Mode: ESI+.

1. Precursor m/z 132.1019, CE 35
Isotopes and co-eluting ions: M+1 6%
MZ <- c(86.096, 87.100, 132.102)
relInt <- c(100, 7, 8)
assignment <- c("C5H12N+", NA, "precursor")
What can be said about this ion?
Tentatively Leucine, CC(C)CC(N)C(=O)O or a related isomer (C6H13NO2, [M+H]+). Likely class: Carboxylic acids and derivatives. (p = 0.56). RT 1.5 min.
Candidates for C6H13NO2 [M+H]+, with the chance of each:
  Leucine, CC(C)CC(N)C(=O)O: 0.56
  Isoleucine, CCC(C)C(N)C(=O)O: 0.08
  none of these: 0.36

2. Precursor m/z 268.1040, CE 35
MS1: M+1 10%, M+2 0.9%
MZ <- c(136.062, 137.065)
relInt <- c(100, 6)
assignment <- c("C5H6N5+", NA)
Identity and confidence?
Best ion formula, uncertain: C10H14N5O4+. (p = 0.89). RT 1.5 min.
Candidates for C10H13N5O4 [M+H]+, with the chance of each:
  2-(hydroxymethyl)-5-(2-imino-1H-purin-9-yl)oxolane-3,4-diol, N=c1nc2c(c[nH]1)ncn2C1OC(CO)C(O)C1O: 0.14
  Adenosine, Nc1ncnc2c1ncn2C1OC(CO)C(O)C1O: 0.06
  Nc1nncc2c1ncn2C1OC(CO)C(O)C1O: 0.03
  none of these: 0.77

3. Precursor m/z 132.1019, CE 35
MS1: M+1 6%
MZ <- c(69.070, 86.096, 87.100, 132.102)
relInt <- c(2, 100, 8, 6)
assignment <- c(NA, "C5H12N+", NA, "precursor")
What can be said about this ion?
Tentatively Leucine, CC(C)CC(N)C(=O)O or a related isomer (C6H13NO2, [M+H]+). (p = 0.56). RT 1.5 min.
Candidates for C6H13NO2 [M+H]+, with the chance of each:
  Leucine, CC(C)CC(N)C(=O)O: 0.56
  Isoleucine, CCC(C)C(N)C(=O)O: 0.08
  none of these: 0.36

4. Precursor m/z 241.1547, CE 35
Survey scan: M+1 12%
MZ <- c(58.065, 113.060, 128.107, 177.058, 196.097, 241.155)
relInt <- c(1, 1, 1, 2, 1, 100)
assignment <- c("C3H8N+", "C6H9O2+", "C7H14NO+", NA, "C10H14NO3+", "precursor")
Identity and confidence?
Ion formula C12H21N2O3+; adduct and structure open. This scan alone may not settle the call. (p = 0.92). RT 1.5 min.

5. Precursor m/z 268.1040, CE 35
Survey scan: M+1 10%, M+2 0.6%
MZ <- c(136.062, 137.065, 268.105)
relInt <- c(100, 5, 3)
assignment <- c("C5H6N5+", NA, "precursor")
Annotation?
Best ion formula, uncertain: C10H14N5O4+. (p = 0.87). RT 1.5 min.
Candidates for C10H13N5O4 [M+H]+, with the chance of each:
  2-(hydroxymethyl)-5-(2-imino-1H-purin-9-yl)oxolane-3,4-diol, N=c1nc2c(c[nH]1)ncn2C1OC(CO)C(O)C1O: 0.14
  Adenosine, Nc1ncnc2c1ncn2C1OC(CO)C(O)C1O: 0.06
  Nc1nncc2c1ncn2C1OC(CO)C(O)C1O: 0.03
  none of these: 0.77

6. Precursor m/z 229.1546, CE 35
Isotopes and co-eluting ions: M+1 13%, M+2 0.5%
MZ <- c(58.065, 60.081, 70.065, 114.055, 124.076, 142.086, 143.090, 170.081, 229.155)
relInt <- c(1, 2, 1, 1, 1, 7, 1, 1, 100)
assignment <- c("C3H8N+", "C3H10N+ protonated trimethylamine", "C4H8N+ pyrrolinium (proline/pyrrolidine immonium)", "C5H8NO2+", "C7H10NO+", "C7H12NO2+", NA, "C8H12NO3+", "precursor")
What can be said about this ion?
Likely Tmap, CC(C(=O)N1CCCC1C(=O)[O-])[N+](C)(C)C (C11H21N2O3, [M]+). (p = 0.71). RT 1.5 min.
Candidates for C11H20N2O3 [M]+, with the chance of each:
  Tmap, CC(C(=O)N1CCCC1C(=O)[O-])[N+](C)(C)C: 0.71
  none of these: 0.29

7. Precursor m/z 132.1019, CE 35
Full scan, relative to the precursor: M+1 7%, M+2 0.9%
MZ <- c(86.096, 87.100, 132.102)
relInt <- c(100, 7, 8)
assignment <- c("C5H12N+", NA, "precursor")
Annotation?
Tentatively Leucine, CC(C)CC(N)C(=O)O or a related isomer (C6H13NO2, [M+H]+). Likely class: Carboxylic acids and derivatives. (p = 0.56). RT 1.5 min.
Candidates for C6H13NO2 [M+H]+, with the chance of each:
  Leucine, CC(C)CC(N)C(=O)O: 0.56
  Isoleucine, CCC(C)C(N)C(=O)O: 0.08
  none of these: 0.36

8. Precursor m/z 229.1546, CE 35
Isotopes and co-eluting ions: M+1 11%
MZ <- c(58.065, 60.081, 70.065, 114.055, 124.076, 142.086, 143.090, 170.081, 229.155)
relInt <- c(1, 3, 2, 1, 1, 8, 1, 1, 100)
assignment <- c("C3H8N+", "C3H10N+ protonated trimethylamine", "C4H8N+ pyrrolinium (proline/pyrrolidine immonium)", "C5H8NO2+", "C7H10NO+", "C7H12NO2+", NA, "C8H12NO3+", "precursor")
Annotation?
Likely Tmap, CC(C(=O)N1CCCC1C(=O)[O-])[N+](C)(C)C (C11H21N2O3, [M]+). Likely class: Carboxylic acids and derivatives. (p = 0.71). RT 1.5 min.
Candidates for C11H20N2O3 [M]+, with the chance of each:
  Tmap, CC(C(=O)N1CCCC1C(=O)[O-])[N+](C)(C)C: 0.71
  none of these: 0.29

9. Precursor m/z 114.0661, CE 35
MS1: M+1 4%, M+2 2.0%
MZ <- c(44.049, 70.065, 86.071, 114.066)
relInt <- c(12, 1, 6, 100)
assignment <- c("C2H6N+", NA, "C3H8N3+", "precursor")
Best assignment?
Ion C4H8N3O+, likely [M+H]+ of C4H7N3O; structure open. (p = 0.80). RT 1.5 min.
Candidates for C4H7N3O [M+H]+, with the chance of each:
  Creatinine, CN1CC(=O)NC1=N: 0.30
  none of these: 0.70

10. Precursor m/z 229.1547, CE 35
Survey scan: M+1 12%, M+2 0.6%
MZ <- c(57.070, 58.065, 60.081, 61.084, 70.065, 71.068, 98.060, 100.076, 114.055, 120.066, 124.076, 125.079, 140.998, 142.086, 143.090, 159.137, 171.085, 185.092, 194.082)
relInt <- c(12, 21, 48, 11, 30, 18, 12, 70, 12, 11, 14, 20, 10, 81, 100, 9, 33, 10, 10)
assignment <- c("C4H9+", "C3H8N+", "C3H10N+", NA, "C4H8N+", NA, "C5H8NO+", "C5H10NO+", "C5H8NO2+", "C4H10NO3+", "C7H10NO+", NA, NA, "C7H12NO2+", NA, "C9H19O2+", NA, "C8H13N2O3+", NA)
What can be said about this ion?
Best ion formula, uncertain: C11H21N2O3+. (p = 0.64). RT 1.5 min.
Candidates, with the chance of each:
  Tmap, CC(C(=O)N1CCCC1C(=O)[O-])[N+](C)(C)C as [M]+: 0.17
  C[N+](C)(C)CCC(=O)N1CCCC1C(=O)O as [M]+ (in silico): 0.09
  none of these: 0.74

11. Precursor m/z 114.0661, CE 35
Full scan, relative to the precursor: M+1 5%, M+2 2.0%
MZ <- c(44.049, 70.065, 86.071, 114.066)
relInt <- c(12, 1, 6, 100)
assignment <- c("C2H6N+", NA, "C3H8N3+", "precursor")
Which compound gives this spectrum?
Ion C4H8N3O+, likely [M+H]+ of C4H7N3O; structure open. (p = 0.78). RT 1.5 min.
Candidates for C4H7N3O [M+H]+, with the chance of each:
  Creatinine, CN1CC(=O)NC1=N: 0.30
  none of these: 0.70

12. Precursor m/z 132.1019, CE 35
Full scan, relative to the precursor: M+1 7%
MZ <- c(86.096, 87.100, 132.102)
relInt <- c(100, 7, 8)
assignment <- c("C5H12N+", NA, "precursor")
Identity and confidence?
Tentatively Leucine, CC(C)CC(N)C(=O)O or a related isomer (C6H13NO2, [M+H]+). Likely class: Carboxylic acids and derivatives. (p = 0.56). RT 1.5 min.
Candidates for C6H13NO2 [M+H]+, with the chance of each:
  Leucine, CC(C)CC(N)C(=O)O: 0.56
  Isoleucine, CCC(C)C(N)C(=O)O: 0.08
  none of these: 0.36

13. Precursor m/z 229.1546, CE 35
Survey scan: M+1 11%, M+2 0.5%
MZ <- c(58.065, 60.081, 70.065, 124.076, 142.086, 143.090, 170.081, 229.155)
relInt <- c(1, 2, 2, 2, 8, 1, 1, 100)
assignment <- c("C3H8N+", "C3H10N+ protonated trimethylamine", "C4H8N+ pyrrolinium (proline/pyrrolidine immonium)", "C7H10NO+", "C7H12NO2+", NA, "C8H12NO3+", "precursor")
Identity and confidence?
Likely Tmap, CC(C(=O)N1CCCC1C(=O)[O-])[N+](C)(C)C (C11H21N2O3, [M]+). Likely class: Carboxylic acids and derivatives. (p = 0.70). RT 1.5 min.
Candidates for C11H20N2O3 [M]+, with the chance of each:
  Tmap, CC(C(=O)N1CCCC1C(=O)[O-])[N+](C)(C)C: 0.70
  none of these: 0.30

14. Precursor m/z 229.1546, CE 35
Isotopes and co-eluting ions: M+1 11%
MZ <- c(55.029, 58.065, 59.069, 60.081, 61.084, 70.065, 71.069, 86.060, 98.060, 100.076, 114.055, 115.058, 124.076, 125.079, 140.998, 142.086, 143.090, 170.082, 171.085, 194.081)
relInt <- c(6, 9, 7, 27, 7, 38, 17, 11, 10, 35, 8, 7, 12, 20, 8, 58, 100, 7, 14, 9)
assignment <- c("C2H3N2+", "C3H8N+", NA, "C3H10N+", NA, "C4H8N+", NA, "C4H8NO+", "C5H8NO+", "C5H10NO+", "C5H8NO2+", NA, "C7H10NO+", NA, NA, "C7H12NO2+", NA, "C8H12NO3+", NA, NA)
Identity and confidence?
Best ion formula, uncertain: C11H21N2O3+. (p = 0.64). RT 1.5 min.
Candidates, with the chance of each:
  Tmap, CC(C(=O)N1CCCC1C(=O)[O-])[N+](C)(C)C as [M]+: 0.17
  C[N+](C)(C)CCC(=O)N1CCCC1C(=O)O as [M]+ (in silico): 0.09
  none of these: 0.74

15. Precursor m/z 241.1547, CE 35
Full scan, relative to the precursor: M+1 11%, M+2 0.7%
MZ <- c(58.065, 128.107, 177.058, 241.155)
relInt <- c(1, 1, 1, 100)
assignment <- c("C3H8N+", "C7H14NO+", NA, "precursor")
Identity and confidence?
Best ion formula, uncertain: C12H21N2O3+. (p = 0.54). RT 1.5 min.

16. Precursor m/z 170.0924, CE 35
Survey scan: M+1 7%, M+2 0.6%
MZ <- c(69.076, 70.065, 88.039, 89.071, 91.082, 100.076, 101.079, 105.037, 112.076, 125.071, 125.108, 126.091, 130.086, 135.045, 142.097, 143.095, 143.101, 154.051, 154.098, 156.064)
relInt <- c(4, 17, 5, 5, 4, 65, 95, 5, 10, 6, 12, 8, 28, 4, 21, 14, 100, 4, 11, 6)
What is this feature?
Best ion formula, uncertain: C7H12N3O2+. Much of the strong signal is not assigned to this ion. RT 1.5 min.

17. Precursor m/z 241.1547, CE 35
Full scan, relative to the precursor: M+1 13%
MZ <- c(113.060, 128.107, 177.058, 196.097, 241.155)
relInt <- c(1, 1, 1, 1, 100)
assignment <- c("C6H9O2+", "C7H14NO+", NA, "C10H14NO3+", "precursor")
What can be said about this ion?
Ion formula C12H21N2O3+; adduct and structure open. This scan alone may not settle the call. (p = 0.94). RT 1.5 min.

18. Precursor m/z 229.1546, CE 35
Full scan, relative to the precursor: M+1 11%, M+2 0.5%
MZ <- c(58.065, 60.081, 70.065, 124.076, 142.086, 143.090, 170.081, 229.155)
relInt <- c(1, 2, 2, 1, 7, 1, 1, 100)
assignment <- c("C3H8N+", "C3H10N+ protonated trimethylamine", "C4H8N+ pyrrolinium (proline/pyrrolidine immonium)", "C7H10NO+", "C7H12NO2+", NA, "C8H12NO3+", "precursor")
What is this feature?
Likely Tmap, CC(C(=O)N1CCCC1C(=O)[O-])[N+](C)(C)C (C11H21N2O3, [M]+). Likely class: Carboxylic acids and derivatives. (p = 0.71). RT 1.5 min.
Candidates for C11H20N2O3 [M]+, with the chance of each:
  Tmap, CC(C(=O)N1CCCC1C(=O)[O-])[N+](C)(C)C: 0.71
  none of these: 0.29

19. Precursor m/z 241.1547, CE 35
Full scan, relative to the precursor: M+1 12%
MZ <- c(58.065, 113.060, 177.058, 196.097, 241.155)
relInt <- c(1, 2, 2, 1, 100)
assignment <- c("C3H8N+", "C6H9O2+", NA, "C10H14NO3+", "precursor")
What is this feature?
Best ion formula, uncertain: C12H21N2O3+. (p = 0.52). RT 1.5 min.

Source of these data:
Instrument: Thermo Orbitrap Exploris 480
Run type: pooled QC
Sample: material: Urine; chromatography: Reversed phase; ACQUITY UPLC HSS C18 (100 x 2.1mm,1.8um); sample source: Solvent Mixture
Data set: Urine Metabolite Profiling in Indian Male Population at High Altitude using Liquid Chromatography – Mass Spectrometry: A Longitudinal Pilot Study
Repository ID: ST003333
